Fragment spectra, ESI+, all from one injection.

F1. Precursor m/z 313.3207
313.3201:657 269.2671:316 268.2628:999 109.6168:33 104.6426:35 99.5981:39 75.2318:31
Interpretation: Tentatively N-[3-(dimethylamino)propyl]tetradecanamide, CCCCCCCCCCCCCC(=O)NCCCN(C)C or a related isomer (C19H40N2O, [M+H]+). Estimated probability 0.68. Elutes at 235 s.
Structure candidates for C19H40N2O [M+H]+, most likely first: N-[3-(dimethylamino)propyl]tetradecanamide, CCCCCCCCCCCCCC(=O)NCCCN(C)C: 0.68 | something else: 0.32
Assigned peaks: m/z 268.2628 C17H34NO+ (C2H7N lost) | m/z 313.3201 C19H41N2O+ precursor

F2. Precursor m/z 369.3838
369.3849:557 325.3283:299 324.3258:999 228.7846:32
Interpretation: Likely formula C23H48N2O ([M+H]+, ion C23H49N2O+). Estimated probability 0.77. Elutes at 219 s.
Structure candidates for C23H48N2O [M+H]+, most likely first: Stearamidopropyl dimethylamine, CCCCCCCCCCCCCCCCCC(=O)NCCCN(C)C: 0.41 | N-[3-(dimethylamino)propyl]-16-methylheptadecanamide, CC(C)CCCCCCCCCCCCCCC(=O)NCCCN(C)C: 0.14 | N-[1-(dimethylamino)propan-2-yl]octadecanamide, CCCCCCCCCCCCCCCCCC(=O)NC(C)CN(C)C: 0.04 | something else: 0.41
Assigned peaks: m/z 324.3258 C21H42NO+ (C2H7N lost) | m/z 369.3849 C23H49N2O+ precursor

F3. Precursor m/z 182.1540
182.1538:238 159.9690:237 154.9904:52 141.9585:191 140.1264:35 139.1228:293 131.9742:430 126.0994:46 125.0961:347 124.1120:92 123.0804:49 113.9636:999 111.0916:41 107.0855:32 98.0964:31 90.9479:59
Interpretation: Best ion formula, uncertain: C11H20NO+. Much of the strong signal is not assigned to this ion. Elutes at 213 s.

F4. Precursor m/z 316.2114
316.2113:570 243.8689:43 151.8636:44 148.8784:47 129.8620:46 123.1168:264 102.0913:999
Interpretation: Best ion formula, uncertain: C16H30NO5+. A better scan would help confirm this. Estimated probability 0.83. Elutes at 224 s.
Assigned peaks: m/z 102.0913 C5H12NO+ | m/z 123.1168 C9H15+ | m/z 316.2113 C16H30NO5+ precursor

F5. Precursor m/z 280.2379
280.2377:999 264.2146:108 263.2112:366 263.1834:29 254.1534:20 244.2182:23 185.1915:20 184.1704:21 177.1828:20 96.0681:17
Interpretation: Likely formula C16H29N3O ([M+H]+, ion C16H30N3O+). A better scan would help confirm this. Estimated probability 0.77. Elutes at 234 s.
Assigned peaks: m/z 184.1704 C11H22NO+ (C5H8N2 lost) | m/z 263.2112 C16H27N2O+ (NH3 lost) | m/z 280.2377 C16H30N3O+ precursor

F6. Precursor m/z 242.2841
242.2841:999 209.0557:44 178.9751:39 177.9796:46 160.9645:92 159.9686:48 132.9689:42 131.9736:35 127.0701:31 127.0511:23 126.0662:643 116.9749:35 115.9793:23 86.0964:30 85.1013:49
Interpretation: Best ion formula, uncertain: C16H36N+. A better scan would help confirm this. Elutes at 213 s.

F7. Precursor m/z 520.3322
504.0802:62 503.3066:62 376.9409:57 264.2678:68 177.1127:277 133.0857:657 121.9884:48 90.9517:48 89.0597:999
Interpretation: [M+NH4]+ of C22H46O12, probably undecaethylene glycol, OCCOCCOCCOCCOCCOCCOCCOCCOCCOCCOCCO. Likely class: Organooxygen compounds. Estimated probability 0.80. Elutes at 218 s.
Structure candidates for C22H46O12 [M+NH4]+, most likely first: undecaethylene glycol, OCCOCCOCCOCCOCCOCCOCCOCCOCCOCCOCCO: 0.80 | something else: 0.20
Assigned peaks: m/z 89.0597 C4H9O2+ | m/z 133.0857 C6H13O3+ | m/z 177.1127 C8H17O4+ | m/z 264.2678 C18H34N+ | m/z 503.3066 C22H47O12+ (NH3 lost)

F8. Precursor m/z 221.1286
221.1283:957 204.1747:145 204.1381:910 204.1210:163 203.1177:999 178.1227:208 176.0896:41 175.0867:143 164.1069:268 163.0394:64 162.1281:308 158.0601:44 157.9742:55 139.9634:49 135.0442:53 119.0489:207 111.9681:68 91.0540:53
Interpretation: Likely formula C12H16N2O2 ([M+H]+, ion C12H17N2O2+). Estimated probability 0.79. Elutes at 221 s.
Assigned peaks: m/z 91.0540 C7H7+ | m/z 119.0489 C8H7O+ | m/z 135.0442 C8H7O2+ (C4H10N2 lost) | m/z 158.0601 C10H8NO+ (C2H9NO lost) | m/z 162.1281 C11H16N+ (CHNO2 lost) | m/z 164.1069 C10H14NO+ (C2H3NO lost) | m/z 175.0867 C10H11N2O+ (C2H6O lost) | m/z 178.1227 C11H16NO+ (HNCO lost) | m/z 203.1177 C12H15N2O+ (H2O lost) | m/z 221.1283 C12H17N2O2+ precursor

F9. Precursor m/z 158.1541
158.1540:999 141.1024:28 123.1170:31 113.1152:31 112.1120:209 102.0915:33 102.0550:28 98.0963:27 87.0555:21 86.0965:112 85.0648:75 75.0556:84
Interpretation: Likely formula C9H19NO ([M+H]+, ion C9H20NO+). Estimated probability 0.85. Elutes at 244 s.
Structure candidates for C9H19NO [M+H]+, most likely first: 2,2,6,6-Tetramethyl-4-piperidinol, CC1(C)CC(O)CC(C)(C)N1: 0.18 | something else: 0.82
Assigned peaks: m/z 85.0648 C5H9O+ (C4H11N lost) | m/z 86.0965 C5H12N+ (C4H8O lost) | m/z 98.0963 C6H12N+ (C3H8O lost) | m/z 102.0915 C5H12NO+ (C4H8 lost) | m/z 112.1120 C7H14N+ (C2H6O lost) | m/z 123.1170 C9H15+ (H2O + NH3 lost) | m/z 158.1540 C9H20NO+ precursor

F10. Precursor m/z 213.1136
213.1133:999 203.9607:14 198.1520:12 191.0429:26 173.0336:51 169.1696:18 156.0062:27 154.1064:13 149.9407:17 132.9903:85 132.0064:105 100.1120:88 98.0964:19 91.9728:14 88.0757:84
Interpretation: Likely inorganic or metal-containing ion. A better scan would help confirm this. Estimated probability 0.78. Elutes at 245 s.

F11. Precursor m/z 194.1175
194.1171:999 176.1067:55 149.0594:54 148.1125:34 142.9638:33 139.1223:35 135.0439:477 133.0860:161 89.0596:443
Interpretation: The ion is C11H16NO2+. A better scan would help confirm this. Estimated probability 0.97. Elutes at 216 s.
Assigned peaks: m/z 135.0439 C8H7O2+ (C3H9N lost) | m/z 148.1125 C10H14N+ (CH2O2 lost) | m/z 149.0594 C9H9O2+ (C2H7N lost) | m/z 176.1067 C11H14NO+ (H2O lost) | m/z 194.1171 C11H16NO2+ precursor

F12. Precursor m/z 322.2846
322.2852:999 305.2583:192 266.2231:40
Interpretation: Likely formula C19H35N3O ([M+H]+, ion C19H36N3O+). Estimated probability 0.76. Elutes at 214 s.
Assigned peaks: m/z 266.2231 C15H28N3O+ (C4H8 lost) | m/z 305.2583 C19H33N2O+ (NH3 lost) | m/z 322.2852 C19H36N3O+ precursor

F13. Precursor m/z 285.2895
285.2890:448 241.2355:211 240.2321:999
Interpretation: [M+H]+ of C17H36N2O; probably N-[3-(Dimethylamino)propyl]dodecanamide, CCCCCCCCCCCC(=O)NCCCN(C)C or a near isomer. Likely class: Fatty Acyls. Estimated probability 0.90. Elutes at 230 s.
Structure candidates for C17H36N2O [M+H]+, most likely first: N-[3-(Dimethylamino)propyl]dodecanamide, CCCCCCCCCCCC(=O)NCCCN(C)C: 0.90 | something else: 0.10
Assigned peaks: m/z 240.2321 C15H30NO+ (C2H7N lost) | m/z 285.2890 C17H37N2O+ precursor

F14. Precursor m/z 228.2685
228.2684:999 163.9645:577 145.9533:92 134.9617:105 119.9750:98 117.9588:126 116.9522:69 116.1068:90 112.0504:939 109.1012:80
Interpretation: Best ion formula, uncertain: C15H34N+. A better scan would help confirm this. Much of the strong signal is not assigned to this ion. Elutes at 212 s.

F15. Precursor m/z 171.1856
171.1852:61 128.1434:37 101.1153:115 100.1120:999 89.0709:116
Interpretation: Likely formula C10H22N2 ([M+H]+, ion C10H23N2+). Estimated probability 0.88. Elutes at 236 s.
Assigned peaks: m/z 100.1120 C6H14N+ (C4H9N lost) | m/z 171.1852 C10H23N2+ precursor

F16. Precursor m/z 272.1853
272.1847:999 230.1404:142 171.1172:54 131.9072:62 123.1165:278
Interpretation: Best ion formula, uncertain: C14H26NO4+. A better scan would help confirm this. Estimated probability 0.69. Elutes at 214 s.
Assigned peaks: m/z 123.1165 C9H15+ | m/z 171.1172 C13H15+ | m/z 272.1847 C14H26NO4+ precursor

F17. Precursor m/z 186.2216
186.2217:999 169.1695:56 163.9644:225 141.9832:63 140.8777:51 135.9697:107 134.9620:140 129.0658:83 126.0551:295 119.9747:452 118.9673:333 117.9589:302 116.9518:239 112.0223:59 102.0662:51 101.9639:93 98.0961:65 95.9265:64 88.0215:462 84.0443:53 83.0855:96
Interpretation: Best ion formula, uncertain: C12H28N+. A better scan would help confirm this. Much of the strong signal is not assigned to this ion. Elutes at 215 s.

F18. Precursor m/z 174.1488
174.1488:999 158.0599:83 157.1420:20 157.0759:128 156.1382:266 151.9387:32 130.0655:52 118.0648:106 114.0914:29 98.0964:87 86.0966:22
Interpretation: Best ion formula, uncertain: C9H20NO2+. Elutes at 228 s.

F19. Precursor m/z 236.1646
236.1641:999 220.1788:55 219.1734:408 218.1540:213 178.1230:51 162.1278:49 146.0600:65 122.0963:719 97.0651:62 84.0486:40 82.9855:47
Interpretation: Likely formula C14H21NO2 ([M+H]+, ion C14H22NO2+). Estimated probability 0.72. Elutes at 229 s.
Assigned peaks: m/z 97.0651 C6H9O+ | m/z 122.0963 C8H12N+ | m/z 162.1278 C11H16N+ (C3H6O2 lost) | m/z 178.1230 C11H16NO+ (C3H6O lost) | m/z 218.1540 C14H20NO+ (H2O lost) | m/z 236.1641 C14H22NO2+ precursor

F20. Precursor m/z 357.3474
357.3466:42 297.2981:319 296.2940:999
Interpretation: Likely formula C21H44N2O2 ([M+H]+, ion C21H45N2O2+). A better scan would help confirm this. Estimated probability 0.83. Elutes at 247 s.
Structure candidates for C21H44N2O2 [M+H]+, most likely first: 3-(hexadecanoylamino)-N,N-dimethylpropan-1-amine oxide, CCCCCCCCCCCCCCCC(=O)NCCC[N+](C)(C)[O-]: 0.30 | N-[3-(2-hydroxyethylamino)propyl]hexadecanamide, CCCCCCCCCCCCCCCC(=O)NCCCNCCO: 0.11 | N-[2-(2-hydroxyethylamino)ethyl]heptadecanamide, CCCCCCCCCCCCCCCCC(=O)NCCNCCO: 0.11 | 6-(2-hydroxyethylamino)-N-tridecylhexanamide, CCCCCCCCCCCCCNC(=O)CCCCCNCCO: 0.03 | something else: 0.45
Assigned peaks: m/z 296.2940 C19H38NO+ (C2H7NO lost) | m/z 357.3466 C21H45N2O2+ precursor

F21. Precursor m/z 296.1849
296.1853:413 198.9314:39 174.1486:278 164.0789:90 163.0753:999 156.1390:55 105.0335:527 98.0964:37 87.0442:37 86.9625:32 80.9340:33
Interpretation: Low-mass fragments fit 174.1486 C9H20NO2+. Tentative formulas, best first: C16H26NO4+ 0.36. Elutes at 215 s.

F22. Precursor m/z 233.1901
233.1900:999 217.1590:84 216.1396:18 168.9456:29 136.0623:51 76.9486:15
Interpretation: Best ion formula, uncertain: C16H25O+. Elutes at 211 s.

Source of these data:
Species: Homo sapiens
Mass spectrometer: Q Exactive
Clinical group: cystic fibrosis
Method: HILIC positive DDA Q Exactive
Material: sputum
Treatment: tobramycin
Extract: methanol, then water/methanol 4:1
Title: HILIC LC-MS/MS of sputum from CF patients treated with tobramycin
Keywords: Cystic fibrosis, HILIC, Sputum
